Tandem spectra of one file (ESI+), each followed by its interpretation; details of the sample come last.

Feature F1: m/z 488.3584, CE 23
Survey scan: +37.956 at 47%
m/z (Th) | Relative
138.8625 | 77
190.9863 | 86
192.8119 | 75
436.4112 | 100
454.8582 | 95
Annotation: The ion is C26H50NO7+. This scan alone may not settle the call. Much of the strong signal is not assigned to this ion. RT 3.7 min.

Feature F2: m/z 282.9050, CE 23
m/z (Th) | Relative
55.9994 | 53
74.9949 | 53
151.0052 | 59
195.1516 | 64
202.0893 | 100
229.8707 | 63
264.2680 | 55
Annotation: Ion formula probably C8H5KO3PS2+. This scan alone may not settle the call. The spectrum may be mixed. RT 3.7 min.

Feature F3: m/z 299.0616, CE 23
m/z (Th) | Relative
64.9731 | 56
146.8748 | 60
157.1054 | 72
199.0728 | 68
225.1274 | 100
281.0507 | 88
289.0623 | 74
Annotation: Ion formula probably C9H15O11+. Possibly formed in the source. The spectrum may be mixed. RT 3.7 min.

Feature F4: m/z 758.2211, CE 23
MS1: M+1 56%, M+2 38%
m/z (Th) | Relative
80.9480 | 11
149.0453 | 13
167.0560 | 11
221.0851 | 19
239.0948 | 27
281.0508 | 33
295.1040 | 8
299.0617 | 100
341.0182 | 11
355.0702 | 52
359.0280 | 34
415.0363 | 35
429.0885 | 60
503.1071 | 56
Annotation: No formula scored well. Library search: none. RT 3.8 min.

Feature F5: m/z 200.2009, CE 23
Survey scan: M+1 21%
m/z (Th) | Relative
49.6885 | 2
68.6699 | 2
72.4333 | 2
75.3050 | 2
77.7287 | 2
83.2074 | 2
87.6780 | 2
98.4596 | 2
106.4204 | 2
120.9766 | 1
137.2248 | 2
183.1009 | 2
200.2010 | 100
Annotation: Ion formula probably C12H26NO+. This scan alone may not settle the call. RT 3.8 min.

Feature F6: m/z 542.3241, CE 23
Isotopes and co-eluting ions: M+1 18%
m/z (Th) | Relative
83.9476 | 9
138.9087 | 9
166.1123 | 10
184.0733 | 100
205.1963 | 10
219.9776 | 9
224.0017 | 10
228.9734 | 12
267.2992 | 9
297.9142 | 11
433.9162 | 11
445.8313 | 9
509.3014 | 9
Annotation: Tentatively the lipid LPC 20:5 (C28H48NO7P, [M+H]+). Confidence 0.51. RT 3.8 min.
Fragment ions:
  184.0733 = C5H15NO4P+

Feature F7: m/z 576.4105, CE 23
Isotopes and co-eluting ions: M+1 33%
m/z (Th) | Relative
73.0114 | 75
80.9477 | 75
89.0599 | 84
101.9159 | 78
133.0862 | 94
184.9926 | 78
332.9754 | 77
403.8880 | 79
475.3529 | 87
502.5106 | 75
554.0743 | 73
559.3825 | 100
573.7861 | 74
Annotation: The ion is C30H58NO9+. This scan alone may not settle the call. Much of the strong signal is not assigned to this ion. RT 3.8 min.

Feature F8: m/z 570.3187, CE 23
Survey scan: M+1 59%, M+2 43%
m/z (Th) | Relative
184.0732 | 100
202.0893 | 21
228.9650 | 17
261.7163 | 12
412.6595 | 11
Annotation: Ion formula probably C29H49NO8P+. Confidence 0.62. RT 3.8 min.
Fragment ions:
  184.0732 = C5H15NO4P+

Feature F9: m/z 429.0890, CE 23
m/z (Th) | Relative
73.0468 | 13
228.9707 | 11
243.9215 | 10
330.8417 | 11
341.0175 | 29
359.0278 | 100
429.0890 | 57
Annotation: Reads as siloxane background ion. Confidence 0.95. RT 3.8 min.

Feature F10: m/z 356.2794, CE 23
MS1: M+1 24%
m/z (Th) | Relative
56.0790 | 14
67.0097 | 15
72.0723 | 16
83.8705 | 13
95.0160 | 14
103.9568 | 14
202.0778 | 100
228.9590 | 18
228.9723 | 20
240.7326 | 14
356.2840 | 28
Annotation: Reads as siloxane background ion. This scan alone may not settle the call. Confidence 0.93. RT 3.8 min.

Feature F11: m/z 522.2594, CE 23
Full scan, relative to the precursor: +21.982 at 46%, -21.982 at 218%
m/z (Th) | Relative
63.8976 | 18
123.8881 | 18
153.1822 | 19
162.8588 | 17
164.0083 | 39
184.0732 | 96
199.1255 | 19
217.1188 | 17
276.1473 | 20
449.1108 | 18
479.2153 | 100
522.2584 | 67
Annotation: Ion formula probably C25H42NNaO7P+. This scan alone may not settle the call. Confidence 0.81. RT 3.9 min.
Fragment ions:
  164.0083 = C2H8NNaO4P+
  479.2153 = C23H37NaO7P+ (C2H5N lost)
  522.2584 = C25H42NNaO7P+ precursor

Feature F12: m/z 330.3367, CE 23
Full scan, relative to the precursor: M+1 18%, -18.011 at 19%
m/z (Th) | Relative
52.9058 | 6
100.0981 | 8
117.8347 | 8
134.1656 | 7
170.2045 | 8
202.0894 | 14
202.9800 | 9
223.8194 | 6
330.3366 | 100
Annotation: Ion formula probably C20H44NO2+. RT 3.9 min.

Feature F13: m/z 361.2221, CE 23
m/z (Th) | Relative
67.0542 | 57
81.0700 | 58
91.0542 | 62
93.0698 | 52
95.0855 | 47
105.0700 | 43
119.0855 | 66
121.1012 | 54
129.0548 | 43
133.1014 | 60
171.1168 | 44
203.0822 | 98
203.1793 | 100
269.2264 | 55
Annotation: Tentatively Tributyl citrate, CCCCOC(=O)CC(O)(CC(=O)OCCCC)C(=O)OCCCC (C18H32O7, [M+H]+). This scan alone may not settle the call. Confidence 0.57. The spectrum may be mixed. RT 4.1 min.
Chance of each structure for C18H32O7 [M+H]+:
  Tributyl citrate, CCCCOC(=O)CC(O)(CC(=O)OCCCC)C(=O)OCCCC, p=0.57
  CCCCOC(=O)CC(O)(CC(=O)OCC(C)C)C(=O)OCCCC, p=0.04
  none of these, p=0.39
Fragment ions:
  67.0542 = C5H7+
  81.0700 = C6H9+
  91.0542 = C7H7+
  93.0698 = C7H9+
  95.0855 = C7H11+
  105.0700 = C8H9+
  119.0855 = C9H11+
  121.1012 = C9H13+
  129.0548 = C6H9O3+
  133.1014 = C10H13+
  171.1168 = C13H15+
  203.1793 = C15H23+

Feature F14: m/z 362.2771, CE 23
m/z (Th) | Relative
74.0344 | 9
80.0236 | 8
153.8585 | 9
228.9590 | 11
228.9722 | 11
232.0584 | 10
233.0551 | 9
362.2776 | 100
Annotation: Ion formula probably C23H37O3+. The selected precursor is its M+1 isotope peak. RT 4.1 min.

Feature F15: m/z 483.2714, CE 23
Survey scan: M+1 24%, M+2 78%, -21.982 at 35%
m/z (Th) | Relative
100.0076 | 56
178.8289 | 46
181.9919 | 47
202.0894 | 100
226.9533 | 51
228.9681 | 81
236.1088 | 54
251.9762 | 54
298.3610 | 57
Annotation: Ion formula probably C27H40NaO6+. Another ion of the same compound would help confirm this. Much of the strong signal is not assigned to this ion. RT 4.1 min.

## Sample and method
Organism or sample type: Homo sapiens
Mass spectrometer: Thermo Orbitrap Exploris 240
Strain: HFF-hTERT fibroblasts
Time: 24 hours post infection
Material: cultured fibroblast cells
Treatment: HCMV infection (TB40/E-GFP)
Sample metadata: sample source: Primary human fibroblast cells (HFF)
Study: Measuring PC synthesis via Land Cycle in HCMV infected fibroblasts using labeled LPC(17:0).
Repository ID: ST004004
